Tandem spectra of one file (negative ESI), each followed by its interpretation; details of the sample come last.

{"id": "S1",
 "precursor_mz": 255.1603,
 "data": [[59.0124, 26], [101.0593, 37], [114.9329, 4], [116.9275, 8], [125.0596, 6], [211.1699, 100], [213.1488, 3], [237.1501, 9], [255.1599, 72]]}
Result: C14H23O4-; most likely C14H24O4 as [M-H]-. No structure assigned. (p = 0.77). tR 1.4 min. Collision energy 21.5.
Peak assignments: 255.1599 precursor; 237.1501 C14H21O3- loss of H2O; 211.1699 C13H23O2- loss of CO2

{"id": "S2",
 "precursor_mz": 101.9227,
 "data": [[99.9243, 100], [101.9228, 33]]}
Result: Likely inorganic or metal-containing ion. A better scan would help confirm this. (p = 0.78) The spectrum may be mixed. tR 1.4 min. Collision energy 21.5.

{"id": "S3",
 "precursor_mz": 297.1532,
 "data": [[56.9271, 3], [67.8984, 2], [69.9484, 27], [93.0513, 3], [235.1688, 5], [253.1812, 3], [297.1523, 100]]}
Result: Tentative composition C16H25O3S-. A better scan would help confirm this. tR 1.4 min. Collision energy 21.5.

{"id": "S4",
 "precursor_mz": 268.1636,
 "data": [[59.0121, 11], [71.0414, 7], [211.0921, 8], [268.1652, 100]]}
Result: Tentative composition C15H23O4-. The selected precursor is its M+1 isotope peak. tR 1.4 min. Collision energy 21.5.

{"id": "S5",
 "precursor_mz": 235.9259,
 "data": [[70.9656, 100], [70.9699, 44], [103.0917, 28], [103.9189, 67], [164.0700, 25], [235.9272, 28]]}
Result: Likely inorganic or metal-containing ion. (p = 0.65). tR 1.4 min. Collision energy 21.5.

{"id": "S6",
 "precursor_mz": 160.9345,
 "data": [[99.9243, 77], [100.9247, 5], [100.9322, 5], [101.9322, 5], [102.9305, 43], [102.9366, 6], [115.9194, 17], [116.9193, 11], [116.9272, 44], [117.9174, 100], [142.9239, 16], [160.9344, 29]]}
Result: Likely inorganic or metal-containing ion. (p = 0.80) The spectrum may be mixed. tR 1.4 min. Collision energy 21.5.

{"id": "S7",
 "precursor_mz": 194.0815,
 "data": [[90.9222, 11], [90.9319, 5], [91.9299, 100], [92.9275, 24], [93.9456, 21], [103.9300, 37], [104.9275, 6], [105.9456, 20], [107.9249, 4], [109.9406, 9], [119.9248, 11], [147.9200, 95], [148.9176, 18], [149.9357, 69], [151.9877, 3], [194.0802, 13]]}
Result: Likely inorganic or metal-containing ion. (p = 0.80) The spectrum may be mixed. tR 1.4 min. Collision energy 21.5.

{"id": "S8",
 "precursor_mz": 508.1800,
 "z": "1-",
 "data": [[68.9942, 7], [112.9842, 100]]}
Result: Tentative composition C22H31NNaO11-. Another ion of the same compound would help confirm this. tR 1.4 min. Collision energy 21.5.

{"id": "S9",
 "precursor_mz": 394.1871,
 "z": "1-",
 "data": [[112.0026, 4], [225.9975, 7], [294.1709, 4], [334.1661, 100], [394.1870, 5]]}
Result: Tentative composition C20H28NO7-. (p = 0.78). tR 1.4 min. Collision energy 21.5.
Peak assignments: 394.1870 precursor; 334.1661 C18H24NO5- loss of C2H4O2; 294.1709 C16H24NO4-

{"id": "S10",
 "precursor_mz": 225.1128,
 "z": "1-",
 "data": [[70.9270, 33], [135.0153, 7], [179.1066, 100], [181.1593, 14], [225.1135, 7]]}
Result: Tentative composition C12H17O4-. A better scan would help confirm this. (p = 0.83). tR 1.4 min. Collision energy 21.5.
Peak assignments: 225.1135 precursor; 179.1066 C11H15O2- loss of CH2O2

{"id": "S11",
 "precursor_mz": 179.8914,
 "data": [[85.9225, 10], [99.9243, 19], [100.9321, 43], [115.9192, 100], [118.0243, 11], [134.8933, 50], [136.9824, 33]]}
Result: Likely inorganic or metal-containing ion. (p = 0.80) The spectrum may be mixed. tR 1.4 min. Collision energy 21.5.

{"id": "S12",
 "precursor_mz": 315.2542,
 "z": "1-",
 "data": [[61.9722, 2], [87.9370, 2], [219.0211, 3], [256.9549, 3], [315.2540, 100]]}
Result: Tentative composition C18H35O4-. tR 1.4 min. Collision energy 21.5.

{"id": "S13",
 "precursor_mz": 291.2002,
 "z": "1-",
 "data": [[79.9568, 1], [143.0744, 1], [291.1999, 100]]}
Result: Tentative composition C15H31O3S-. A better scan would help confirm this. (p = 0.70). tR 1.4 min. Collision energy 21.5.
Possible structures for C15H32O3S [M-H]- (probability): 16% pentadecane-1-sulfonic acid, CCCCCCCCCCCCCCCS(=O)(=O)O; 3% pentadecane-5-sulfonic acid, CCCCCCCCCCC(CCCC)S(=O)(=O)O; 3% pentadecane-4-sulfonic acid, CCCCCCCCCCCC(CCC)S(=O)(=O)O; 78% something else

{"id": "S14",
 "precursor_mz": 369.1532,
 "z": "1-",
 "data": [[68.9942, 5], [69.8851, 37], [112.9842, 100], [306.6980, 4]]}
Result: Tentative composition C16H26NaO8-. Another ion of the same compound would help confirm this. tR 1.4 min. Collision energy 21.5.

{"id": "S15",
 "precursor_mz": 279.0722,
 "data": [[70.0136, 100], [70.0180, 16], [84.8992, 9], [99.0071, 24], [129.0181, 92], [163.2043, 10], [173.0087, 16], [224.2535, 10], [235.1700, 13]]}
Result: The ion is C10H15O9-. A better scan would help confirm this. tR 1.4 min. Collision energy 21.5.

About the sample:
Species: Solanum lycopersicum
Instrument: Thermo Q Exactive Plus Orbitrap
Preparation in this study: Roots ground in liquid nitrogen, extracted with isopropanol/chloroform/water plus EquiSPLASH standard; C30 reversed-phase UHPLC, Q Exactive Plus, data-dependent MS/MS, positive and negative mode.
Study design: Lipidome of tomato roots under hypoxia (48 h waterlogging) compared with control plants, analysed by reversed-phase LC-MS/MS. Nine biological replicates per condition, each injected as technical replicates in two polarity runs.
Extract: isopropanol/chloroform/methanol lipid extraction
Material: roots
Strain: Moneymaker
Method: C30 reversed phase, negative mode
Treatment: hypoxia (48 h waterlogging)
Project: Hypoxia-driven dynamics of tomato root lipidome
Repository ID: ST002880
